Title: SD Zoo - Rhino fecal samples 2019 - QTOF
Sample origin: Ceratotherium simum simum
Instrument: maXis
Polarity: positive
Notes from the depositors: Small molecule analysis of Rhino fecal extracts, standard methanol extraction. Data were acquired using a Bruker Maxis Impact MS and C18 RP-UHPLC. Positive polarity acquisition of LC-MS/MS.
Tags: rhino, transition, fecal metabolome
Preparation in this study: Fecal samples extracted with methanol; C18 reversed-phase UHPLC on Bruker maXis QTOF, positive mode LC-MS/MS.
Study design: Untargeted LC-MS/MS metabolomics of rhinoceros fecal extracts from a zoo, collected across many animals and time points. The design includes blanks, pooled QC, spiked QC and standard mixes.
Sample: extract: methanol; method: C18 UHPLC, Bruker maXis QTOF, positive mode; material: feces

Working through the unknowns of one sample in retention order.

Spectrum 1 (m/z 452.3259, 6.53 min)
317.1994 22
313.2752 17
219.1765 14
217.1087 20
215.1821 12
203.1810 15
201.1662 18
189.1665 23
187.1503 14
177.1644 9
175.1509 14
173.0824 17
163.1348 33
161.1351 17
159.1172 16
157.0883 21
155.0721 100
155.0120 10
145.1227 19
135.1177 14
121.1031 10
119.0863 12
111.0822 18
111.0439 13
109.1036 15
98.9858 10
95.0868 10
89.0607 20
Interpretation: Likely Bis[2-(2-butoxyethoxy)ethyl] hexandioate, CCCCOCCOCCOC(=O)CCCCC(=O)OCCOCCOCCCC or a close isomer (C22H42O8, [M+NH4]+). A better scan would help confirm this.
Chance of each structure for C22H42O8 [M+NH4]+: Bis[2-(2-butoxyethoxy)ethyl] hexandioate, CCCCOCCOCCOC(=O)CCCCC(=O)OCCOCCOCCCC: 49% | bis[2-[2-(2-methylpropoxy)ethoxy]ethyl] hexanedioate, CC(C)COCCOCCOC(=O)CCCCC(=O)OCCOCCOCC(C)C: 4% | other: 47%
Peak formulas, by exact mass: 89.0607: C4H9O2+ | 95.0868: C7H11+ | 109.1036: C8H13+ | 111.0439: C6H7O2+ | 111.0822: C7H11O+ | 119.0863: C9H11+ | 121.1031: C9H13+ | 135.1177: C10H15+ | 145.1227: C8H17O2+ | 155.0721: C8H11O3+ | 157.0883: C8H13O3+ | 159.1172: C12H15+ | 161.1351: C12H17+ | 163.1348: C8H19O3+ | 173.0824: C8H13O4+ | 175.1509: C13H19+ | 177.1644: C13H21+ | 187.1503: C14H19+ | 189.1665: C14H21+ | 201.1662: C15H21+ | 203.1810: C15H23+ | 215.1821: C16H23+ | 217.1087: C10H17O5+ | 219.1765: C15H23O+ | 313.2752: C19H37O3+ loss of C3H9NO5

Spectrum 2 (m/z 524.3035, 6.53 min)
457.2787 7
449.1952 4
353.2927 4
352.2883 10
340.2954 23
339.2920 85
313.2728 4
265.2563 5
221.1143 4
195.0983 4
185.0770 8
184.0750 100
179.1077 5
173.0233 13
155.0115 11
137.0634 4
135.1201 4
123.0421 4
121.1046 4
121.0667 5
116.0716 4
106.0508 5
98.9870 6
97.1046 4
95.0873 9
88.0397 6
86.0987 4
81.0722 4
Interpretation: Tentatively the lipid LPS 18:1 (C24H46NO9P, [M+H]+).
Peak formulas, by exact mass: 86.0987: C5H12N+ | 88.0397: C3H6NO2+ | 95.0873: C7H11+ | 106.0508: C3H8NO3+ | 116.0716: C5H10NO2+ | 121.0667: C8H9O+ | 155.0115: C3H8O5P+ | 179.1077: C11H15O2+ | 265.2563: C18H33O+ | 339.2920: C21H39O3+ loss of C3H8NO6P | 352.2883: C21H38NO3+ loss of C3H9O6P

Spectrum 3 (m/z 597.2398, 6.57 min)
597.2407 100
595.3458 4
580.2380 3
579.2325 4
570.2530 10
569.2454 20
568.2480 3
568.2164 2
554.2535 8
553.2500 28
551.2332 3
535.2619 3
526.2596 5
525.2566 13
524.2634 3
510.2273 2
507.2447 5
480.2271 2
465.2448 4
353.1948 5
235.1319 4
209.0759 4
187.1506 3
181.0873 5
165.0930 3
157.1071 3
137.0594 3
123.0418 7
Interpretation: Candidate ion formulas, none certain: C30H37N4O7S+ 0.14; C32H38ClN2O7+ 0.10. Neutral losses: H2O to 579.2325, CO to 569.2454, CO2 to 553.2500, CH2O2 to 551.2332.

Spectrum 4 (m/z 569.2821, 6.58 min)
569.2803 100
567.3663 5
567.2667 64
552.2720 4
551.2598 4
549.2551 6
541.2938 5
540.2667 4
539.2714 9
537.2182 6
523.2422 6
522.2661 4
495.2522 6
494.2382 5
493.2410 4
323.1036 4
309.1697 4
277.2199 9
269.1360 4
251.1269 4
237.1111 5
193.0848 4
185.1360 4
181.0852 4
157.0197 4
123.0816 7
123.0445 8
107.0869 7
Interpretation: Tentative composition C33H37N4O5+. A better scan would help confirm this.

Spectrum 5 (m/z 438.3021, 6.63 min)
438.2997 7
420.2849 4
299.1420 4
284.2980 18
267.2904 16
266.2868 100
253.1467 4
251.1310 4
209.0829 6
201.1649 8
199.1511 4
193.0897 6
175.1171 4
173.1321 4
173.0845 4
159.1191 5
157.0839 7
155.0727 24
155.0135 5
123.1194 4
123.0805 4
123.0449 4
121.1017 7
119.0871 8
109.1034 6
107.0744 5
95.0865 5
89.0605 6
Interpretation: Tentative composition C21H45NO6P+.
Peak formulas, by exact mass: 95.0865: C7H11+ | 109.1034: C8H13+ | 119.0871: C9H11+ | 121.1017: C9H13+ | 123.1194: C9H15+ | 155.0727: C8H11O3+ | 159.1191: C12H15+ | 173.1321: C13H17+ | 199.1511: C15H19+ | 201.1649: C15H21+ | 266.2868: C18H36N+ loss of C3H9O6P | 284.2980: C18H38NO+ loss of C3H7O5P | 438.2997: C21H45NO6P+ (precursor)

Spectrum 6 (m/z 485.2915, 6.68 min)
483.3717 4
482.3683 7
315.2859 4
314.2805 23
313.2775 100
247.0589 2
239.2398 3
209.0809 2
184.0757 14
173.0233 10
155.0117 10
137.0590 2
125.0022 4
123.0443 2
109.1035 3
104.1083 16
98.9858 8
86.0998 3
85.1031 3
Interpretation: Likely the lipid LPG 16:0 (C22H45O9P, [M+H]+).
Peak formulas, by exact mass: 98.9858: H4O4P+ | 125.0022: C2H6O4P+ | 155.0117: C3H8O5P+ | 313.2775: C19H37O3+ loss of C3H9O6P

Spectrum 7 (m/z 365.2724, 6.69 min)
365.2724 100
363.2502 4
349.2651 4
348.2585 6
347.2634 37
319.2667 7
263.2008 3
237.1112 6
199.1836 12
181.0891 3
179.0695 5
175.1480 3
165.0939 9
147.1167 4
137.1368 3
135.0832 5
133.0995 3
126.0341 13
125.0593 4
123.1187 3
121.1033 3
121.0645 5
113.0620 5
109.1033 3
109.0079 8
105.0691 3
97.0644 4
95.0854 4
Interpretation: Tentative composition C22H37O4+.
Peak formulas, by exact mass: 95.0854: C7H11+ | 97.0644: C6H9O+ | 105.0691: C8H9+ | 109.1033: C8H13+ | 113.0620: C6H9O2+ | 121.0645: C8H9O+ | 121.1033: C9H13+ | 123.1187: C9H15+ | 125.0593: C7H9O2+ | 147.1167: C11H15+ | 165.0939: C10H13O2+ | 175.1480: C13H19+ loss of C9H18O4 | 181.0891: C10H13O3+ loss of C12H24O | 263.2008: C17H27O2+ loss of C5H10O2 | 319.2667: C21H35O2+ loss of CH2O2 | 347.2634: C22H35O3+ loss of H2O | 365.2724: C22H37O4+ (precursor)

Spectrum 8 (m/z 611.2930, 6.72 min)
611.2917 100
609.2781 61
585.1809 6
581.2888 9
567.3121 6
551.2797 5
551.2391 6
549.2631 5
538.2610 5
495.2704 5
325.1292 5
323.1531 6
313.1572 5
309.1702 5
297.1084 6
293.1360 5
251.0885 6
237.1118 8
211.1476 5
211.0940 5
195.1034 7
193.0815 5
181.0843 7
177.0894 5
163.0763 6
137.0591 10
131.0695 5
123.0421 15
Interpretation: Tentative composition C35H39N4O6+. A better scan would help confirm this.
